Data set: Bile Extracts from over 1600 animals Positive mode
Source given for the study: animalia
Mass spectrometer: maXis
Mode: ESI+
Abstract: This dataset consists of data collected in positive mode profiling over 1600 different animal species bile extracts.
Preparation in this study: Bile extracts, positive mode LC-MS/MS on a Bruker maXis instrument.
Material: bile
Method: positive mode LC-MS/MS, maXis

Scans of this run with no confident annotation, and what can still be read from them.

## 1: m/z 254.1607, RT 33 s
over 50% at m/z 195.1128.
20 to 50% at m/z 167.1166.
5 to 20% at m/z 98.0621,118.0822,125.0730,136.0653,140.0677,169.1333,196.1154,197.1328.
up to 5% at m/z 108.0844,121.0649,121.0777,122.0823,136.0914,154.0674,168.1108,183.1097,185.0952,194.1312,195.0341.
[M+H]+ of C11H19N5O2; a weak lead is Verpacamide A, NC(N)=NCCCC1NC(=O)C2CCCN2C1=O or something close to it. This scan alone may not settle the call.
Peaks:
  169.1333: C9H17N2O+ (loss of C2H3N3O)
  195.1128: C10H15N2O2+ (loss of CH5N3)
Chance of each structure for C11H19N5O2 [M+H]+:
  Verpacamide A, NC(N)=NCCCC1NC(=O)C2CCCN2C1=O, p=0.57
  not listed, p=0.43

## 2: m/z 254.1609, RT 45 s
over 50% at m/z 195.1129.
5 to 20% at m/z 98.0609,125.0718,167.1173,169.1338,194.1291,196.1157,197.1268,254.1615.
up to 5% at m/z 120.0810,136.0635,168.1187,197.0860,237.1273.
[M+H]+ of C11H19N5O2; a weak lead is Verpacamide A, NC(N)=NCCCC1NC(=O)C2CCCN2C1=O or something close to it.
Peaks:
  98.0609: C5H8NO+
  125.0718: C6H9N2O+
  167.1173: C9H15N2O+ (loss of C2H5N3O)
  169.1338: C9H17N2O+ (loss of C2H3N3O)
  194.1291: C10H16N3O+ (loss of CH4N2O)
  195.1129: C10H15N2O2+ (loss of CH5N3)
  254.1615: C11H20N5O2+ precursor
Chance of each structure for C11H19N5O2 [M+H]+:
  Verpacamide A, NC(N)=NCCCC1NC(=O)C2CCCN2C1=O, p=0.62
  not listed, p=0.38

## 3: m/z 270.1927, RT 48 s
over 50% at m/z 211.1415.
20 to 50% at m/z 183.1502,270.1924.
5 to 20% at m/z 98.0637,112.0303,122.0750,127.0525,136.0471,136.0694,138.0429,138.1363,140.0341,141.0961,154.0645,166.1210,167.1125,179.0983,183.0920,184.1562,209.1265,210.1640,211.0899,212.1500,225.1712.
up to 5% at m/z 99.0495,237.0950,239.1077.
[M+H]+ of C12H23N5O2; a weak lead is cyclo(L-Leu-Arg), CC(C)CC1NC(=O)C(CCCNC(=N)N)NC1=O or something close to it. Class: Carboxylic acids and derivatives. This scan alone may not settle the call.
Peaks:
  183.1502: C10H19N2O+ (loss of C2H5N3O)
  212.1500: C9H18N5O+ (loss of C3H6O)
  225.1712: C11H21N4O+ (loss of CH3NO)
  270.1924: C12H24N5O2+ precursor
Chance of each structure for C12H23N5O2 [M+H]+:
  cyclo(L-Leu-Arg), CC(C)CC1NC(=O)C(CCCNC(=N)N)NC1=O, p=0.57
  CCC(C)C1NC(=O)C(CCCNC(=N)N)NC1=O (in silico), p=0.05
  not listed, p=0.38

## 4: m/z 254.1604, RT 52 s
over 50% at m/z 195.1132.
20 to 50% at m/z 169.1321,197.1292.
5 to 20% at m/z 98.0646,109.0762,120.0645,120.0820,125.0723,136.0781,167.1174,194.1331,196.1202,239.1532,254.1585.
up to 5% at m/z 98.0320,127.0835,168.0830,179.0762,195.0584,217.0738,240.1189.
[M+H]+ of C11H19N5O2; a weak lead is Verpacamide A, NC(N)=NCCCC1NC(=O)C2CCCN2C1=O or something close to it.
Peaks:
  109.0762: C6H9N2+
  120.0820: C8H10N+
  125.0723: C6H9N2O+
  167.1174: C9H15N2O+ (loss of C2H5N3O)
  195.1132: C10H15N2O2+ (loss of CH5N3)
  196.1202: C8H14N5O+ (loss of C3H6O)
  197.1292: C10H17N2O2+ (loss of CH3N3)
  254.1585: C11H20N5O2+ precursor
Chance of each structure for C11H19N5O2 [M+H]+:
  Verpacamide A, NC(N)=NCCCC1NC(=O)C2CCCN2C1=O, p=0.61
  not listed, p=0.39

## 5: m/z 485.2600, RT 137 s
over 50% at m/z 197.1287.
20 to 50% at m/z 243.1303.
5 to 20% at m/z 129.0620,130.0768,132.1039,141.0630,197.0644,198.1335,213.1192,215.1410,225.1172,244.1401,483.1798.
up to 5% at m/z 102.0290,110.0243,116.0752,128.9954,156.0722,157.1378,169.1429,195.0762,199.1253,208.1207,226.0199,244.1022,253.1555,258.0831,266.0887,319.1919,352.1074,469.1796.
Composition C22H37N4O8+; not identified further. This scan alone may not settle the call.
Peaks:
  197.1287: C10H17N2O2+
  213.1192: C5H17N4O5+
  243.1303: C6H19N4O6+
  244.1022: C7H18NO8+
  253.1555: C13H21N2O3+
Chance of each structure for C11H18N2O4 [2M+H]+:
  Pyroglutamylleucine, CC(C)CC(NC(=O)C1CCC(=O)N1)C(=O)O, p=0.30
  PyroglutamylIsoleucine, CCC(C)C(NC(=O)C1CCC(=O)N1)C(=O)O, p=0.07
  CC(C)CC1NC(=O)C(CCC(=O)O)NC1=O, p=0.03
  not listed, p=0.60

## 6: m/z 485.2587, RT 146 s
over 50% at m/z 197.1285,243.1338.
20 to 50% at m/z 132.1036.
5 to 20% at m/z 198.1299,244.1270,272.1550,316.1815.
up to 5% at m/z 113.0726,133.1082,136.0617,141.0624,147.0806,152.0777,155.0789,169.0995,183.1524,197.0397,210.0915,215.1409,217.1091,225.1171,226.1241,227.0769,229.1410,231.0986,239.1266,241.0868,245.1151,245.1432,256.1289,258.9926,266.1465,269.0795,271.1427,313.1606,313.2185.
Composition C22H37N4O8+; not identified further. This scan alone may not settle the call.
Peaks:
  132.1036: C6H14NO2+
  197.1285: C10H17N2O2+
  215.1409: C10H19N2O3+
  241.0868: C15H13O3+
  243.1338: C11H19N2O4+
  244.1270: C10H18N3O4+
  269.0795: C11H13N2O6+

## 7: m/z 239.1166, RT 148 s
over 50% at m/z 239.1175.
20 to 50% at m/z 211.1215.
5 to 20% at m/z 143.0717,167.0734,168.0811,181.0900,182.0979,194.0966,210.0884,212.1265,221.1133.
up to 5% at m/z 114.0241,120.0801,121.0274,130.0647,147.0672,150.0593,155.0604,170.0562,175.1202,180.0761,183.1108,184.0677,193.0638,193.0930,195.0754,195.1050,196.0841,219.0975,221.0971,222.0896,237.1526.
Tentative composition C15H15N2O+.
Peaks:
  120.0801: C8H10N+
  130.0647: C9H8N+
  155.0604: C10H7N2+ (loss of C5H8O)
  168.0811: C12H10N+ (loss of C3H5NO)
  182.0979: C13H12N+ (loss of C2H3NO)
  193.0638: C14H9O+ (loss of CH6N2)
  194.0966: C14H12N+ (loss of CH3NO)
  211.1215: C14H15N2+ (loss of CO)
  222.0896: C15H12NO+ (loss of NH3)
  239.1175: C15H15N2O+ precursor

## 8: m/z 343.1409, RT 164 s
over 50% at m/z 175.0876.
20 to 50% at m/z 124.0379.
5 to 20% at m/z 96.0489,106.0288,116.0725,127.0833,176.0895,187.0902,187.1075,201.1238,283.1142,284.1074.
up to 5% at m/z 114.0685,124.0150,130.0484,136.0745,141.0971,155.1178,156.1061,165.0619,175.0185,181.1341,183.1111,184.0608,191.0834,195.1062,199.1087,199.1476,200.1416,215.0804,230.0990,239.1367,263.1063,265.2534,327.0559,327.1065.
Tentatively 2,5-bis(pyridine-3-carbonylamino)pentanoic acid, O=C(NCCCC(NC(=O)c1cccnc1)C(=O)O)c1cccnc1 (C17H18N4O4, [M+H]+). This scan alone may not settle the call.
Peaks:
  106.0288: C6H4NO+
  175.0876: C10H11N2O+
  183.1111: C9H15N2O2+
  199.1476: C15H19+
Chance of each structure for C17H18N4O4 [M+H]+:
  2,5-bis(pyridine-3-carbonylamino)pentanoic acid, O=C(NCCCC(NC(=O)c1cccnc1)C(=O)O)c1cccnc1, p=0.63
  not listed, p=0.37

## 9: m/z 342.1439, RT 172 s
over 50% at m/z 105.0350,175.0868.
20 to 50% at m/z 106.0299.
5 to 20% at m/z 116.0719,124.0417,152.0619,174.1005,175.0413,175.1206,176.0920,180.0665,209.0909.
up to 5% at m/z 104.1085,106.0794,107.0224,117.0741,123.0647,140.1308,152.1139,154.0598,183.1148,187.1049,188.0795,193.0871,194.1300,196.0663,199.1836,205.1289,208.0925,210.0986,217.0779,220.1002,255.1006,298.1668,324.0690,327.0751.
C18H20N3O4+; most likely C18H19N3O4 as [M+H]+. No structure assigned. Class: Carboxylic acids and derivatives. This scan alone may not settle the call.
Peaks:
  105.0350: C7H5O+
  106.0299: C6H4NO+
  116.0719: C5H10NO2+
  175.0868: C10H11N2O+
  180.0665: C9H10NO3+
  193.0871: C11H13O3+
  209.0909: C10H13N2O3+
Chance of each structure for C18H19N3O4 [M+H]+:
  O=C(NCCCC(NC(=O)c1cccnc1)C(=O)O)c1ccccc1 (in silico), p=0.12
  O=C(NCCCC(NC(=O)c1ccccc1)C(=O)O)c1cccnc1 (in silico), p=0.10
  not listed, p=0.78

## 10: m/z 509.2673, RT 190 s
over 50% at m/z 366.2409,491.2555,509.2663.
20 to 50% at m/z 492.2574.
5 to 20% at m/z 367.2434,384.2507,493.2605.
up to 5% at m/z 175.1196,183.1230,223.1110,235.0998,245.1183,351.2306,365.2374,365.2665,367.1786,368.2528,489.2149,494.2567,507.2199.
Neutral losses: H2O to 491.2555. Tentative formulas, best first: C29H37N2O6+ (score 0.16, explains 83%). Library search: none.

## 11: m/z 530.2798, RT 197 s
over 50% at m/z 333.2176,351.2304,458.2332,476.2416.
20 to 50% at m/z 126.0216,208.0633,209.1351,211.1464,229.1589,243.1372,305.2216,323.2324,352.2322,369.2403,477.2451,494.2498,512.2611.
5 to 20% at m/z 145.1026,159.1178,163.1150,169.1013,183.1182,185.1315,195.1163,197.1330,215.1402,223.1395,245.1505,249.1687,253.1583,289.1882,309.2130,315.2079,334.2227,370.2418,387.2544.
C26H44NO8S+; most likely C26H43NO8S as [M+H]+. No structure assigned. Class: Steroids and steroid derivatives.
Peaks:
  126.0216: C2H8NO3S+
  145.1026: C11H13+
  159.1178: C12H15+
  163.1150: C8H19OS+
  169.1013: C13H13+
  183.1182: C14H15+
  185.1315: C14H17+
  195.1163: C15H15+
  197.1330: C15H17+
  208.0633: C7H14NO4S+
  209.1351: C13H21S+
  211.1464: C16H19+
  229.1589: C16H21O+
  243.1372: C16H19O2+
  253.1583: C18H21O+
  315.2079: C24H27+
  351.2304: C24H31O2+
  369.2403: C24H33O3+

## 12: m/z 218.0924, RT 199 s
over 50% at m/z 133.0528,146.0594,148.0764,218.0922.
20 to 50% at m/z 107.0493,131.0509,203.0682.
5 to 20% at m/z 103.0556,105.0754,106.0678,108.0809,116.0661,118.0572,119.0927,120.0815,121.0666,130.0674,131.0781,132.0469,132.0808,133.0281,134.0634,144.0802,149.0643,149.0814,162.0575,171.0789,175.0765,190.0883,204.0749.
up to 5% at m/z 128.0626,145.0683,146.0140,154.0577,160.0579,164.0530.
C11H12N3O2+; most likely C11H11N3O2 as [M+H]+. No structure assigned. Class: Carboxylic acids and derivatives.
Peaks:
  103.0556: C8H7+
  107.0493: C7H7O+
  108.0809: C7H10N+
  120.0815: C8H10N+ (loss of C3H2N2O2)
  132.0808: C9H10N+ (loss of C2H2N2O2)
  133.0281: C8H5O2+ (loss of C3H7N3)
  144.0802: C10H10N+ (loss of CH2N2O2)
  146.0594: C9H8NO+ (loss of C2H4N2O)
  148.0764: C9H10NO+ (loss of C2H2N2O)
  204.0749: C10H10N3O2+ (loss of CH2)
  218.0922: C11H12N3O2+ precursor
Chance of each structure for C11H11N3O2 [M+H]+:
  CN1C(=N)NC(=O)C1=Cc1ccc(O)cc1, p=0.37
  not listed, p=0.63

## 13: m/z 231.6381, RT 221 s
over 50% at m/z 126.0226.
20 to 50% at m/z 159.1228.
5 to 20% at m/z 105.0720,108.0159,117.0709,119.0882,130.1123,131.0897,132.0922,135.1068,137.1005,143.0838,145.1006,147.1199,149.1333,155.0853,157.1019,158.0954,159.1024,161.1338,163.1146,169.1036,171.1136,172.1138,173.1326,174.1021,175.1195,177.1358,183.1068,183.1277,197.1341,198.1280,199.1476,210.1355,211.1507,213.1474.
No formula scored well. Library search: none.

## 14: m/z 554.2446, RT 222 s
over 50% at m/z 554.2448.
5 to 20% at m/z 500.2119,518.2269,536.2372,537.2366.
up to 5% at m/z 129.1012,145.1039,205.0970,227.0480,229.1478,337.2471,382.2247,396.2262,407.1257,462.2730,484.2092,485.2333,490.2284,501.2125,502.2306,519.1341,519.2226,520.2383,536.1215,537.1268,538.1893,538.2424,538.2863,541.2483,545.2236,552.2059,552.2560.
Neutral losses: H2O to 536.2372, 2 H2O to 518.2269, 3 H2O to 500.2119. No formula scored well. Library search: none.

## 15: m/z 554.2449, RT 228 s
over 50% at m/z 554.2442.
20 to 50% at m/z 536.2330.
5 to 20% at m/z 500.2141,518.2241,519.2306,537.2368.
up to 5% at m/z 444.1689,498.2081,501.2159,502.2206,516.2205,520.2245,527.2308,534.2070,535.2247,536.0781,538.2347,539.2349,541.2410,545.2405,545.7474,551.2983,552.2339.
Neutral losses: H2O to 536.2330, 2 H2O to 518.2241, 3 H2O to 500.2141. Tentative formulas, best first: C23H40NO14+ (score 0.70, explains 72%). If right, neutral C23H39NO14, [M+H]+. If C23H40NO14+: fragment formulas: 536.2330 C23H38NO13+, 518.2241 C23H36NO12+, 500.2141 C23H34NO11+. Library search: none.

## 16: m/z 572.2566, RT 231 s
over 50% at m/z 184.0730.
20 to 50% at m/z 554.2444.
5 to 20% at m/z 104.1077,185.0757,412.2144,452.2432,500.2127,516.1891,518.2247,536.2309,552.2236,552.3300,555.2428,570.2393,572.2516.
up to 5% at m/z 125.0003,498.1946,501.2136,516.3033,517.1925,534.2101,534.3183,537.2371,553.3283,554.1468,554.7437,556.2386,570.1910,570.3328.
Neutral losses: H2O to 554.2444. Fragments with one fitting formula: 104.1077 C5H14NO+. No formula scored well. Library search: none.
